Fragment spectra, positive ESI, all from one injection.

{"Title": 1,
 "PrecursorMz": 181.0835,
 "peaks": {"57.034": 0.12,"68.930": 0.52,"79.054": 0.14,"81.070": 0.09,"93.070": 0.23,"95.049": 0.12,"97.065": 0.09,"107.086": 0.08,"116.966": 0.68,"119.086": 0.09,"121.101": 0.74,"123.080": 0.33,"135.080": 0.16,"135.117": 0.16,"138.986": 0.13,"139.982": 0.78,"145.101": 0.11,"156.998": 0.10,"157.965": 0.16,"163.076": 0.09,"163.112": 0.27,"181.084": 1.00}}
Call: Best ion formula, uncertain: C8H14NaO3+. The call may need more than this one scan. Some main peaks are unassigned, so the spectrum may be mixed.

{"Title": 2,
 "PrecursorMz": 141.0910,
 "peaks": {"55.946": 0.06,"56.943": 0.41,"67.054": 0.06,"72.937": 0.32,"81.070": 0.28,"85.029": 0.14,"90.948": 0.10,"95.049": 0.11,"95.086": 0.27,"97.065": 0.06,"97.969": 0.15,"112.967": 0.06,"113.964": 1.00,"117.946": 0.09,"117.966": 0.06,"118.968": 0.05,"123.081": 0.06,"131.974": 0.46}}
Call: C8H13O2+; most likely C8H12O2 as [M+H]+. No structure assigned. Some main peaks are unassigned, so the spectrum may be mixed.

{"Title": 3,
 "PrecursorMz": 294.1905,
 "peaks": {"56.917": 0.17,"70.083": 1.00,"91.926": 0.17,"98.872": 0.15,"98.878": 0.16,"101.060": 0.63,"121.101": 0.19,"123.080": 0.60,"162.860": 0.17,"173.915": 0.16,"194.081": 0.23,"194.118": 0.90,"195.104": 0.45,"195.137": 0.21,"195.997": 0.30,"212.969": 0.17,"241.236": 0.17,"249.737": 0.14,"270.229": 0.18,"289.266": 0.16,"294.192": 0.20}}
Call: Small ions: 121.101 C9H13+, 101.060 C5H9O2+.

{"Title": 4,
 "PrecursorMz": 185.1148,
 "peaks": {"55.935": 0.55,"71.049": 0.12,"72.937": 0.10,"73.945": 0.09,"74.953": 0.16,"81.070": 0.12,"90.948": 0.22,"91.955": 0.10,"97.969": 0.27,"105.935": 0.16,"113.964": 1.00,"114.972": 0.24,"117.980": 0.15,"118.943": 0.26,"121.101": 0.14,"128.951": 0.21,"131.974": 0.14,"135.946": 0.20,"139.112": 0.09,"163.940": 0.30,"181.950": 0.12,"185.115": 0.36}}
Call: Unknown.

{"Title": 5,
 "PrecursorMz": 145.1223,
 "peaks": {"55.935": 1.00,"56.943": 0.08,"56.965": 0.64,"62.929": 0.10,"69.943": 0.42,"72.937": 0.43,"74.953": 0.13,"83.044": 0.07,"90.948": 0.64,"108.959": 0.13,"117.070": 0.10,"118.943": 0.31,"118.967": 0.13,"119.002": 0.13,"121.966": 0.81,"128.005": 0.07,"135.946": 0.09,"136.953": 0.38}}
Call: Best ion formula, uncertain: C8H17O2+. Some main peaks are unassigned, so the spectrum may be mixed.

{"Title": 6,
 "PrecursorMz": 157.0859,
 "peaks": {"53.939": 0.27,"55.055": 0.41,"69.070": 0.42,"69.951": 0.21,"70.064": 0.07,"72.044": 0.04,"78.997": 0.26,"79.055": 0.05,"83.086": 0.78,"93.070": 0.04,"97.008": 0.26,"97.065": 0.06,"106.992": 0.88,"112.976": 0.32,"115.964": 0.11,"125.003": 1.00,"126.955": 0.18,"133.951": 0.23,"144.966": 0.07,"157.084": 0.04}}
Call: Best ion formula, uncertain: C8H13O3+. Some main peaks are unassigned, so the spectrum may be mixed.

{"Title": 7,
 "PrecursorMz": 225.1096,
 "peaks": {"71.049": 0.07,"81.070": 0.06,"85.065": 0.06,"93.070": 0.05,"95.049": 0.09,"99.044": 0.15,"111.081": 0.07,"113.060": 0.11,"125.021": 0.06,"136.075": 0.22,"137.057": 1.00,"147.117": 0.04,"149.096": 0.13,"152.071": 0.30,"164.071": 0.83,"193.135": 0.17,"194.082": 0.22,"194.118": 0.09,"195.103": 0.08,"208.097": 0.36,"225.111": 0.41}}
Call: Best ion formula, uncertain: C10H18NaO4+. The call may need more than this one scan. Some main peaks are unassigned, so the spectrum may be mixed.

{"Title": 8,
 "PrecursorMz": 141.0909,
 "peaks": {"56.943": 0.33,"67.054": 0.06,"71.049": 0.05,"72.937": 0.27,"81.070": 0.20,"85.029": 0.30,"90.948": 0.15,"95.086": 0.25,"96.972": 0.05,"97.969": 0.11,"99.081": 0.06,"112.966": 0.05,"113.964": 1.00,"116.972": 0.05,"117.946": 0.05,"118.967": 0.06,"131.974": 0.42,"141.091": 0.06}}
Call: C8H13O2+; most likely C8H12O2 as [M+H]+. No structure assigned. Some main peaks are unassigned, so the spectrum may be mixed.

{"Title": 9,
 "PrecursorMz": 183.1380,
 "peaks": {"55.055": [0.46, "C4H7+"],"71.049": [0.44, "C4H7O+"],"79.054": [0.30, "C6H7+"],"81.070": [1.00, "C6H9+"],"83.049": [0.40, "C5H7O+"],"95.086": [0.51, "C7H11+ (C4H8O2 lost)"],"99.044": [0.68, "C5H7O2+ (C6H12 lost)"],"101.060": [0.47, "C5H9O2+ (C6H10 lost)"],"105.033": 0.43,"105.069": [0.33, "C8H9+ (C3H10O2 lost)"],"107.085": [0.88, "C8H11+ (C3H8O2 lost)"],"111.044": [0.33, "C6H7O2+ (C5H12 lost)"],"113.963": 0.48,"119.085": [0.27, "C9H11+ (C2H8O2 lost)"],"123.080": [0.42, "C8H11O+ (C3H8O lost)"],"123.117": [0.30, "C9H15+ (C2H4O2 lost)"],"125.096": [0.62, "C8H13O+ (C3H6O lost)"],"137.096": [0.56, "C9H13O+ (C2H6O lost)"],"141.091": [0.77, "C8H13O2+ (C3H6 lost)"],"147.117": [0.50, "C11H15+ (2 H2O lost)"],"155.975": 0.33,"165.091": 0.55}}
Call: C11H19O2+; most likely C11H18O2 as [M+H]+. No structure assigned.

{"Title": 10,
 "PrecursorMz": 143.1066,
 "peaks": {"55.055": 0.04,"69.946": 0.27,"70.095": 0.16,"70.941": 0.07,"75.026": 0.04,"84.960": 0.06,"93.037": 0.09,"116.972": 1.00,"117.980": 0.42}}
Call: C8H15O2+; most likely C8H14O2 as [M+H]+. No structure assigned. Some main peaks are unassigned, so the spectrum may be mixed.

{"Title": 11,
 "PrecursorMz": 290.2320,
 "peaks": {"61.022": 0.14,"109.101": [0.58, "C8H13+"],"127.112": [1.00, "C8H15O+"],"194.117": 0.22,"195.104": 0.26,"209.153": [0.30, "C13H21O2+ (C2H11NO2 lost)"],"227.164": [0.94, "C13H23O3+ (C2H9NO lost)"]}}
Call: Best ion formula, uncertain: C15H32NO4+.

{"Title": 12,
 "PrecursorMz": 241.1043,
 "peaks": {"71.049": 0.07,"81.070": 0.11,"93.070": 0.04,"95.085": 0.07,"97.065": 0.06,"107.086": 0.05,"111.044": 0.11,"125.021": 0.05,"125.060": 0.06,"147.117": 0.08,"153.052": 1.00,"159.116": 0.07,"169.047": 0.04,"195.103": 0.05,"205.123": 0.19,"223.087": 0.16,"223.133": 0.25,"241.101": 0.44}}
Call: Small ions: 97.065 C6H9O+, 95.085 C7H11+, 81.070 C6H9+, 71.049 C4H7O+.

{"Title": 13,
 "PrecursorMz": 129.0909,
 "peaks": {"50.947": 0.06,"55.055": [1.00, "C4H7+ (C3H6O2 lost)"],"55.935": 0.47,"59.049": [0.06, "C3H7O+ (C4H6O lost)"],"62.958": 0.06,"69.070": [0.20, "C5H9+ (C2H4O2 lost)"],"83.049": [0.34, "C5H7O+ (C2H6O lost)"],"83.086": [0.25, "C6H11+ (CH2O2 lost)"],"101.060": [0.08, "C5H9O2+ (C2H4 lost)"],"108.058": 0.06,"114.971": 0.33}}
Call: C7H13O2+; most likely C7H12O2 as [M+H]+. No structure assigned.
Chance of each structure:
- Ethyl 4-pentenoate, C=CCCC(=O)OCC as [M+H]+ (16%)
- Ethyl 2-methylbut-2-enoate, CC=C(C)C(=O)OCC as [M+H]+ (13%)
- ethyl-(2R)-methyl-(3S)-hydroxybutanoate, CCOC(=O)C(C)C(C)O as [M+H-H2O]+ (7%)
- Ethyl 3,3-dimethylacrylate, CCOC(=O)C=C(C)C as [M+H]+ (3%)
- none of these (61%)

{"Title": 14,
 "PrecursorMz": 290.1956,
 "peaks": {"73.074": 0.17,"95.049": [0.33, "C6H7O+"],"145.919": 0.19,"194.117": [1.00, "C11H16NO2+ (C3H12O3 lost)"],"195.106": 0.29}}
Call: Best ion formula, uncertain: C14H28NO5+.

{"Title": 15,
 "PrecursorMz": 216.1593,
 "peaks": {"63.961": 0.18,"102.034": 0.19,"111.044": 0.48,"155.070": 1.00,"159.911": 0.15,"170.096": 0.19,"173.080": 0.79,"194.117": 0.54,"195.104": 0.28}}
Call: Best ion formula, uncertain: C11H22NO3+. Some main peaks are unassigned, so the spectrum may be mixed.

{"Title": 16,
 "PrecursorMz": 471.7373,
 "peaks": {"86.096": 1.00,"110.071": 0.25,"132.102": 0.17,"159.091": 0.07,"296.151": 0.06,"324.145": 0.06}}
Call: Small ions: 159.091 C10H11N2+, 110.071 C5H8N3+, 86.096 C5H12N+.

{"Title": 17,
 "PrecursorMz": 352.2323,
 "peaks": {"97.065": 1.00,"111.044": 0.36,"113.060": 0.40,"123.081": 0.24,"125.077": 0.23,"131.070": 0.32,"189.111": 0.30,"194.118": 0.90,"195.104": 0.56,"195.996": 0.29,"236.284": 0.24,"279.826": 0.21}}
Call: Small ions: 131.070 C6H11O3+, 113.060 C6H9O2+, 111.044 C6H7O2+, 97.065 C6H9O+.

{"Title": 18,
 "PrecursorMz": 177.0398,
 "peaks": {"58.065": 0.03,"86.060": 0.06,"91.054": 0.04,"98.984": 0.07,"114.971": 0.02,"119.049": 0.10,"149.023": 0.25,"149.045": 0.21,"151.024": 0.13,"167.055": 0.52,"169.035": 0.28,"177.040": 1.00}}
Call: Neutral losses: CO to 149.045. Small ions: 149.045 C5H9O5+.

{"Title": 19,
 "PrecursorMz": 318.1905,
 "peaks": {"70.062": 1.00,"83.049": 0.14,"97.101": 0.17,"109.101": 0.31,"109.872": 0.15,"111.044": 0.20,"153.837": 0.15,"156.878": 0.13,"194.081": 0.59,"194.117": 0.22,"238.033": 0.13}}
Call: Small ions: 111.044 C6H7O2+, 109.101 C8H13+, 97.101 C7H13+, 83.049 C5H7O+.

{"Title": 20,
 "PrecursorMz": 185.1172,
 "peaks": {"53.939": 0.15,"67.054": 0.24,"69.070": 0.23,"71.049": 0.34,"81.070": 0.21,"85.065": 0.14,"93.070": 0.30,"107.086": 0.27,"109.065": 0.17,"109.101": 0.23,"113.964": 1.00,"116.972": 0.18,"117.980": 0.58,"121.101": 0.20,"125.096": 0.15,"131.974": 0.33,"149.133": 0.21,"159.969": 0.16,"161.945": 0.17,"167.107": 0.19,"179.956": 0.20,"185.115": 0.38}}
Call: Best ion formula, uncertain: C10H17O3+.

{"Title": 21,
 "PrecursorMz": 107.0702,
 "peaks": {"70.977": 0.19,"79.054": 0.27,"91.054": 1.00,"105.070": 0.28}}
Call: Best ion formula, uncertain: C4H11O3+. The call may need more than this one scan. Some main peaks are unassigned, so the spectrum may be mixed.

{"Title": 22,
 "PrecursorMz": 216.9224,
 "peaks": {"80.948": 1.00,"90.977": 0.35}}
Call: Likely salt cluster ion: C2H2O4ClNa4+.
